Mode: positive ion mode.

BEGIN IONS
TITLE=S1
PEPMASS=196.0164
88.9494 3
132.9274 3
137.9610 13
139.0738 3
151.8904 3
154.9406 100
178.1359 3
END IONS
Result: Likely inorganic or metal-containing ion. Confidence 0.65. Eluted at 306 s. CE 35.

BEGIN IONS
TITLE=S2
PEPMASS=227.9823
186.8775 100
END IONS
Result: Likely inorganic or metal-containing ion. Confidence 0.65. The spectrum may be mixed. Eluted at 310 s. CE 35.

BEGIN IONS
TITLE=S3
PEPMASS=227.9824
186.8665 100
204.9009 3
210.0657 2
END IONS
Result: Likely inorganic or metal-containing ion. Confidence 0.65. Eluted at 312 s. CE 35.

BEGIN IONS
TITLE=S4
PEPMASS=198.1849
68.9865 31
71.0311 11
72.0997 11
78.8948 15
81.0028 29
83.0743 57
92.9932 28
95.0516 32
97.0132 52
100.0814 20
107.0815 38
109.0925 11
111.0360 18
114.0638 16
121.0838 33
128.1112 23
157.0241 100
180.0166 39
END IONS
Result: Ion formula probably C12H24NO+. Much of the strong signal is not assigned to this ion. The spectrum may be mixed. Eluted at 314 s. CE 35.

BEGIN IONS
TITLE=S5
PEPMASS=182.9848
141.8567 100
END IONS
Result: Likely inorganic or metal-containing ion. Confidence 0.65. The spectrum may be mixed. Eluted at 317 s. CE 35.

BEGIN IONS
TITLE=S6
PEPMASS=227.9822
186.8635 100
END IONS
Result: Likely inorganic or metal-containing ion. Confidence 0.65. The spectrum may be mixed. Eluted at 339 s. CE 35.

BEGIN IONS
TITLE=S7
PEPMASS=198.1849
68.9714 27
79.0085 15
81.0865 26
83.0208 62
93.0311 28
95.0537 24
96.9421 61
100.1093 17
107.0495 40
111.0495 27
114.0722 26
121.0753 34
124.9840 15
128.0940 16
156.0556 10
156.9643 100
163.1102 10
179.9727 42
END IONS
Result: No formula scored well. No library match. Eluted at 339 s. CE 35.

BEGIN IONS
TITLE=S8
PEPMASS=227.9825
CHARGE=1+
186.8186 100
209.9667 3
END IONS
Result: Likely inorganic or metal-containing ion. Confidence 0.80. Eluted at 360 s. CE 35.

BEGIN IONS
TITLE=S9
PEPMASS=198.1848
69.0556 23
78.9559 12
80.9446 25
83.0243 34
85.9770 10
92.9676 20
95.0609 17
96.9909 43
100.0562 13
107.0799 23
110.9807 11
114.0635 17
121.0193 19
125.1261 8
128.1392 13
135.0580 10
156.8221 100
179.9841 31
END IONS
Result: Ion formula probably C12H24NO+. Much of the strong signal is not assigned to this ion. Eluted at 361 s. CE 35.

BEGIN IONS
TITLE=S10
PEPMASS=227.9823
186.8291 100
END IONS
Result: Likely inorganic or metal-containing ion. A better scan would help confirm this. Confidence 0.78. Eluted at 364 s. CE 35.

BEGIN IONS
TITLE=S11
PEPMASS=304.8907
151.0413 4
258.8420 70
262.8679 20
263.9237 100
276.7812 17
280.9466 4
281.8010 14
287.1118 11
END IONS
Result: Likely inorganic or metal-containing ion. Confidence 0.65. Eluted at 368 s. CE 35.

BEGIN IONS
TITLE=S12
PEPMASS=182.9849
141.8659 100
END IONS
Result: Likely inorganic or metal-containing ion. A better scan would help confirm this. Confidence 0.78. Eluted at 372 s. CE 35.

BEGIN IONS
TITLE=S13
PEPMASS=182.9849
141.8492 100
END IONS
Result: Likely inorganic or metal-containing ion. A better scan would help confirm this. Confidence 0.78. Eluted at 373 s. CE 35.

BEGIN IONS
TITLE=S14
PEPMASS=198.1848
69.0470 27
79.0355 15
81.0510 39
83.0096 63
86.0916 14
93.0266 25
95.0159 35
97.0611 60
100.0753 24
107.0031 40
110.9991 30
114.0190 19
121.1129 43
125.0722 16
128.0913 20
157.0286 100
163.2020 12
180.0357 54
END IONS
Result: Ion formula probably C12H24NO+. Much of the strong signal is not assigned to this ion. Eluted at 386 s. CE 35.

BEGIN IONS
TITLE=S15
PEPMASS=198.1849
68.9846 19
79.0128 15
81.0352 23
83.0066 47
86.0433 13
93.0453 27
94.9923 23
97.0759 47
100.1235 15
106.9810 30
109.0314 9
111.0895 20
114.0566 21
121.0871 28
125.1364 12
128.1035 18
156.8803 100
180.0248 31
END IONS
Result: No formula scored well. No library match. Eluted at 388 s. CE 35.

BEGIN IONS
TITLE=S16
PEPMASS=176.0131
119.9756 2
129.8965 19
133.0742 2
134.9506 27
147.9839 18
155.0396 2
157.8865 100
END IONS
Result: Likely inorganic or metal-containing ion. Confidence 0.65. Eluted at 402 s. CE 35.

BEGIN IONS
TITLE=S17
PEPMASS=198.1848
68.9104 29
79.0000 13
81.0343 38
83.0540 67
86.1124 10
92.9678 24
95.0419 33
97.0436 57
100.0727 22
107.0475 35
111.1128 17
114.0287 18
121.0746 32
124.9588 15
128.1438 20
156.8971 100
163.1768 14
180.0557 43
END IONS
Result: Fragments with one fitting formula: 128.1438 C8H18N+. No formula scored well. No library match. Eluted at 411 s. CE 35.

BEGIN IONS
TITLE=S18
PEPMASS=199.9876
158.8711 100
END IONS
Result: Likely inorganic or metal-containing ion. Confidence 0.65. Eluted at 436 s. CE 35.

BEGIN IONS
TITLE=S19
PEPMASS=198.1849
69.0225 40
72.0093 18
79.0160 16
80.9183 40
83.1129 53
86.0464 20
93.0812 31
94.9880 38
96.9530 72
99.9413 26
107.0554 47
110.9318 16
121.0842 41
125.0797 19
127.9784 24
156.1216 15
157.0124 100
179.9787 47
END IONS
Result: Ion formula probably C12H24NO+. Much of the strong signal is not assigned to this ion. The spectrum may be mixed. Eluted at 437 s. CE 35.

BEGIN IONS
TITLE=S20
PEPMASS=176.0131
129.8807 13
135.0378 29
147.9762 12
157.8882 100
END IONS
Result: Likely inorganic or metal-containing ion. Confidence 0.65. Eluted at 452 s. CE 35.

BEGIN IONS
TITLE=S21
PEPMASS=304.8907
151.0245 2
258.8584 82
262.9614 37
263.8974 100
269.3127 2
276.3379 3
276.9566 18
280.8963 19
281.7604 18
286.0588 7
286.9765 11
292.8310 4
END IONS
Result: Likely inorganic or metal-containing ion. Confidence 0.65. Eluted at 455 s. CE 35.

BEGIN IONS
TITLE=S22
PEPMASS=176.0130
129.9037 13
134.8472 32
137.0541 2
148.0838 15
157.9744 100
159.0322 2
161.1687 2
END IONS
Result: Likely inorganic or metal-containing ion. Confidence 0.65. Eluted at 458 s. CE 35.

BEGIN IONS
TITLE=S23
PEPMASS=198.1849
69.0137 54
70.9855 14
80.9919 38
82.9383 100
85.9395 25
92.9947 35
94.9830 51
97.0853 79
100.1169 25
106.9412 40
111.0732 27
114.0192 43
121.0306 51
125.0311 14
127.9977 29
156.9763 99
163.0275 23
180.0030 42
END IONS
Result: No formula scored well. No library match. The spectrum may be mixed. Eluted at 464 s. CE 35.

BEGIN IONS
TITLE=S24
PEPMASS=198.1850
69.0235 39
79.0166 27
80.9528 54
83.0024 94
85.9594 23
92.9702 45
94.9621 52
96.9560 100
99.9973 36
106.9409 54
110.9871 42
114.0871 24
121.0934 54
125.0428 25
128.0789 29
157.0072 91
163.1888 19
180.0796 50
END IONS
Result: Ion formula probably C12H24NO+. Much of the strong signal is not assigned to this ion. Eluted at 466 s. CE 35.

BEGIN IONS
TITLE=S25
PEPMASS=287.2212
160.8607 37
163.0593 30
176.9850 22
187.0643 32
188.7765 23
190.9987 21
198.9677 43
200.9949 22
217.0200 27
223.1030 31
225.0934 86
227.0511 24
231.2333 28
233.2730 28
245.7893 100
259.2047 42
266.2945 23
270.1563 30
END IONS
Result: Ion formula probably C16H31O4+. A better scan would help confirm this. Much of the strong signal is not assigned to this ion. Eluted at 469 s. CE 35.

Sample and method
Mass spectrometer: LTQ-FT (Thermo Fisher Scientific)
This injection: blank or medium control
Project: LC-MS analysis of parsley
